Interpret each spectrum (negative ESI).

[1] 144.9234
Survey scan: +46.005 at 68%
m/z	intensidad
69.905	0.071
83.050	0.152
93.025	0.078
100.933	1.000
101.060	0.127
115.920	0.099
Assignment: Losses from the precursor: CO2 to 100.933. Formula: undetermined. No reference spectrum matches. Observed at 1464 s. Collision energy 25.

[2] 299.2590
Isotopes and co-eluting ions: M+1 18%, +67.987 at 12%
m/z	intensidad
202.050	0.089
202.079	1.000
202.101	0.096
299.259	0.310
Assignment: Composition C18H35O3-; not identified further. Some main peaks are unassigned, so the spectrum may be mixed. Observed at 1563 s. Collision energy 25.

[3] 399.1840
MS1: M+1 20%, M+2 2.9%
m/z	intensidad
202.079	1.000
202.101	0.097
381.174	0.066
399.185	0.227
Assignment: Candidate ion formulas, none certain: C20H31O6S- (63% of fragment height). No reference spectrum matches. Observed at 1491 s. Collision energy 25.

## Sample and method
Sample origin: Homo sapiens
MS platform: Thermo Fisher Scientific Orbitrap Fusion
Preparation in this study: Milk and stool extracted with ice-cold methanol (stool in methanol:water 1:1, bead-beaten), diluted 1:10; reversed-phase Luna C18 LC, Orbitrap Fusion, positive and negative mode, 120,000 resolution.
Sample metadata: material: infant stool; clinical group: maternal vitamin D deficient (25-D <20 ng/mL); extract: methanol; vitamin d status: Low; sample source: Infant Stool MS Ionization
Data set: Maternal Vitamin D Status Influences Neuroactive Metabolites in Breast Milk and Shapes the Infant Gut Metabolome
